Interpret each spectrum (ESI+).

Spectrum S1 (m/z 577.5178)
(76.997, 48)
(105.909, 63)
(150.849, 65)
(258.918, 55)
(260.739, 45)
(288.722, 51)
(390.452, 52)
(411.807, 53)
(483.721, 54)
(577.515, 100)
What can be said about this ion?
Likely inorganic or metal-containing ion. Confidence 0.65.

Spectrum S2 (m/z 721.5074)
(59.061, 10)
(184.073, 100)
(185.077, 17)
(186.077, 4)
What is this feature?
Tentative composition C44H70N2O4P+. This ion alone may not settle the call. Confidence 0.86.

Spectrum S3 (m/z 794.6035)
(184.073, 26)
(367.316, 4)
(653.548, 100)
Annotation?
C46H85NO7P+; most likely C46H84NO7P as [M+H]+. No structure assigned. Class: Glycerophospholipids. Confidence 0.81.

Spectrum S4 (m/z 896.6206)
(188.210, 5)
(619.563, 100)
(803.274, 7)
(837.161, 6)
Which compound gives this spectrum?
C46H91NO13P+; most likely C46H87O13P as [M+NH4]+. No structure assigned. Confidence 0.81.

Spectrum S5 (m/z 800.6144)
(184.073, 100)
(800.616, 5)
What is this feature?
Tentative composition C45H87NO8P+. Class: Glycerophospholipids. Confidence 0.87.

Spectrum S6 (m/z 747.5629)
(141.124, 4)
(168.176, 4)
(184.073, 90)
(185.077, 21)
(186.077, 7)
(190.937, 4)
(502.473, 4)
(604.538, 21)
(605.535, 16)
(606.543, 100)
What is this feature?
Tentative composition C40H80N2O8P+. This ion alone may not settle the call. Confidence 0.85.

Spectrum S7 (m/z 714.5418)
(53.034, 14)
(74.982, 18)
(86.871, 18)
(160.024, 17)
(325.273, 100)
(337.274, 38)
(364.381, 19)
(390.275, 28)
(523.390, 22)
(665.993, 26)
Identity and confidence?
Peaks explained: 337.274 C21H37O3+, 325.273 C20H37O3+. Tentative composition C40H77NO7P+. Class: Glycerophospholipids. Confidence 0.72.

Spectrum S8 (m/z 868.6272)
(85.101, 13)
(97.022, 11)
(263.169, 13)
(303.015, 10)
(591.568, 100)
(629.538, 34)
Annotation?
Fragments: 591.568 C39H75O3+, 85.101 C6H13+. Likely the lipid PI O-36:1 (C45H87O12P, [M+NH4]+). Confidence 0.86.

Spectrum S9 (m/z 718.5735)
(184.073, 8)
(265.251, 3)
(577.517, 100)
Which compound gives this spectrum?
Ranked ion formulas (unconfirmed): C40H81NO7P+ 0.90. If right, neutral C40H80NO7P, [M+H]+. If C40H81NO7P+: peaks explained: 577.517 C37H69O4+, 184.073 C5H15NO4P+.

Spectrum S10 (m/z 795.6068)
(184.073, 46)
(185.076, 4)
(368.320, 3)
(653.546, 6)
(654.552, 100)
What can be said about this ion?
Tentative composition C46H85NO7P+. What was isolated is the M+1 isotope of that ion.

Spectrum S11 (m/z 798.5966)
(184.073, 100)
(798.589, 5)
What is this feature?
Tentative composition C45H85NO8P+.

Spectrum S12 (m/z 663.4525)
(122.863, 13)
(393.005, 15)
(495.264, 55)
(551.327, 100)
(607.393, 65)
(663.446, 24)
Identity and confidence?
[M+H]+ of C42H63O4P; best candidate, uncertain: Tris(2,4-di-tert-butylphenyl)phosphate, CC(C)(C)c1ccc(OP(=O)(Oc2ccc(C(C)(C)C)cc2C(C)(C)C)Oc2ccc(C(C)(C)C)cc2C(C)(C)C)c(C(C)(C)C)c1. Confidence 0.59.
Structure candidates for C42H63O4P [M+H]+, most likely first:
  Tris(2,4-di-tert-butylphenyl)phosphate, CC(C)(C)c1ccc(OP(=O)(Oc2ccc(C(C)(C)C)cc2C(C)(C)C)Oc2ccc(C(C)(C)C)cc2C(C)(C)C)c(C(C)(C)C)c1: 59%
  CC(C)(C)c1cc(OP(=O)(Oc2ccc(C(C)(C)C)cc2C(C)(C)C)Oc2ccc(C(C)(C)C)cc2C(C)(C)C)cc(C(C)(C)C)c1: 3%
  not listed: 38%

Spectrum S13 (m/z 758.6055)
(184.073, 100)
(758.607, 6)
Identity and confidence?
Tentative composition C43H85NO7P+. Class: Glycerophospholipids. Confidence 0.88.

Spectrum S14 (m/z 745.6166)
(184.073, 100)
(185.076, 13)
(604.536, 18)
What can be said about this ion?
Likely the lipid SM 37:1;O2 (C42H85N2O6P, [M+H]+). Confidence 0.88.

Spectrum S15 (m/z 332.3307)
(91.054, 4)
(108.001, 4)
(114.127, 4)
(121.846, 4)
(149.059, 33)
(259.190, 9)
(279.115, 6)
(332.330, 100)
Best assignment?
Tentative composition C23H42N+. This spectrum alone may not be enough to confirm it.

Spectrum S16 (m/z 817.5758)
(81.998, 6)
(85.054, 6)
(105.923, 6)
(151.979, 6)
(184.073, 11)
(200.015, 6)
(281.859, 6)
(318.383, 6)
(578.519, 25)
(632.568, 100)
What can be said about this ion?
Tentative composition C46H83NaO8P+. This ion alone may not settle the call. Confidence 0.79.

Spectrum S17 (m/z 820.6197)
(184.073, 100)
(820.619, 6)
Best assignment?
C48H87NO7P+; most likely C48H86NO7P as [M+H]+. No structure assigned. Class: Glycerophospholipids. Confidence 0.83.

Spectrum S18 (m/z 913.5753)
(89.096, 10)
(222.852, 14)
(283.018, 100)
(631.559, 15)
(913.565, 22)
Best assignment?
Assigned ions: 283.018 C6H13NaO9P+, 89.096 C5H13O+. Likely the lipid PI 38:2 (C47H87O13P, [M+Na]+). Confidence 0.81.

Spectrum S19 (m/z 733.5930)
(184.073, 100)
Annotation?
Likely the lipid PC O-33:1 (C41H82NO7P, [M+H]+). What was isolated is the M+1 isotope of that ion. Confidence 0.75.

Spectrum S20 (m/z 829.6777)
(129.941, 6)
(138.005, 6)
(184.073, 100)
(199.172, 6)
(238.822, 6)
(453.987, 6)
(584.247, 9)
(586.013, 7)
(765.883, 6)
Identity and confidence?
Tentative composition C47H94N2O7P+. Confidence 0.78.

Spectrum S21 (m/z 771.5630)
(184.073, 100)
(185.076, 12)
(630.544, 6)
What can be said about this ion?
Fragment formulas: 630.544 C40H72NO4+, 184.073 C5H15NO4P+. Tentative composition C42H80N2O8P+. Confidence 0.79.

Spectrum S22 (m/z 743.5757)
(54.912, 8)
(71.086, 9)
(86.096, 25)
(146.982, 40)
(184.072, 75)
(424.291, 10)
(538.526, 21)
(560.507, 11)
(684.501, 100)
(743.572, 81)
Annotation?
Neutral losses: C3H9N to 684.501.

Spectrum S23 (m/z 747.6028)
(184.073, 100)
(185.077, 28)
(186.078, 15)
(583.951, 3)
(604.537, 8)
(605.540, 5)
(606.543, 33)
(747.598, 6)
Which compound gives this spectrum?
Ranked ion formulas (unconfirmed): C41H84N2O7P+ 0.20.

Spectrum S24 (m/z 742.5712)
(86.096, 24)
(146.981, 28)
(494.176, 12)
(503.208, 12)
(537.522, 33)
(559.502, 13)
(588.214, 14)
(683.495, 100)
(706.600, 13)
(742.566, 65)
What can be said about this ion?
Likely the lipid PC O-32:0 (C40H82NO7P, [M+Na]+). This ion alone may not settle the call. Confidence 0.86.

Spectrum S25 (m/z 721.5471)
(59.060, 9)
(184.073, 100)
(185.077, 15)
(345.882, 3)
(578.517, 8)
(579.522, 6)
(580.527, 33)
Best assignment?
Ranked ion formulas (unconfirmed): C38H78N2O8P+ 0.24. Neutral losses: C2H8NO4P to 580.527.

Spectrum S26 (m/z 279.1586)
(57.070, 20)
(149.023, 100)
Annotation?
Main product ions: 149.023 C8H5O3+, 57.070 C4H9+. Tentatively Dibutyl phthalate, CCCCOC(=O)c1ccccc1C(=O)OCCCC or a related isomer (C16H22O4, [M+H]+). Class: Benzene and substituted derivatives. Confidence 0.55.
Structure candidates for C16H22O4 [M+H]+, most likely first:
  Dibutyl phthalate, CCCCOC(=O)c1ccccc1C(=O)OCCCC: 55%
  Diisobutyl phthalate, CC(C)COC(=O)c1ccccc1C(=O)OCC(C)C: 11%
  not listed: 34%

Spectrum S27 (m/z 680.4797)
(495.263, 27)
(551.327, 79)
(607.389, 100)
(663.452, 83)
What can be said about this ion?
Fragment formulas: 663.452 C42H64O4P+, 607.389 C38H56O4P+. Likely Tris(2,4-di-tert-butylphenyl)phosphate, CC(C)(C)c1ccc(OP(=O)(Oc2ccc(C(C)(C)C)cc2C(C)(C)C)Oc2ccc(C(C)(C)C)cc2C(C)(C)C)c(C(C)(C)C)c1 (C42H63O4P, [M+NH4]+). Confidence 0.73.
Structure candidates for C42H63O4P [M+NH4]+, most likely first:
  Tris(2,4-di-tert-butylphenyl)phosphate, CC(C)(C)c1ccc(OP(=O)(Oc2ccc(C(C)(C)C)cc2C(C)(C)C)Oc2ccc(C(C)(C)C)cc2C(C)(C)C)c(C(C)(C)C)c1: 73%
  tris(3,5-ditert-butylphenyl) phosphate, CC(C)(C)c1cc(OP(=O)(Oc2cc(C(C)(C)C)cc(C(C)(C)C)c2)Oc2cc(C(C)(C)C)cc(C(C)(C)C)c2)cc(C(C)(C)C)c1: 4%
  not listed: 23%

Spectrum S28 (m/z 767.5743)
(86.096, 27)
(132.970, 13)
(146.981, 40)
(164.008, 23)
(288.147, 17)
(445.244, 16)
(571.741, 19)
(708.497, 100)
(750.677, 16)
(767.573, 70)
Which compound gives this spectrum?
Neutral losses: C3H9N to 708.497.

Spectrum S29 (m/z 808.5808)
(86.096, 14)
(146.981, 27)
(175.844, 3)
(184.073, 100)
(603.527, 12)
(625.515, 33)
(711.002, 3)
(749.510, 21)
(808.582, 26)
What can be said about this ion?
Tentative composition C44H84NNaO8P+. Class: Glycerophospholipids. A better scan would help confirm this. Confidence 0.74.

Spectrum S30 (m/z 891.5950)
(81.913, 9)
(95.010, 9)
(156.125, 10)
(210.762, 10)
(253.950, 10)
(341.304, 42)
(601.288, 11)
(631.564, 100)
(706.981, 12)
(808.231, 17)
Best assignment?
Main product ions: 631.564 C41H75O4+, 341.304 C21H41O3+. C47H88O13P+; most likely C47H87O13P as [M+H]+. No structure assigned. Confidence 0.80.

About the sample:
Source: Homo sapiens
Instrument: Thermo Q Exactive Orbitrap
Sample: extract: butanol-methanol 1:1; material: prostate cancer cells; genotype: empty vector control; strain: CWR22res; chromatography: Reversed phase; Acquity CSH C18 (100 x 2.1mm, 1.7um); condition: CWR22res_EV
Dataset: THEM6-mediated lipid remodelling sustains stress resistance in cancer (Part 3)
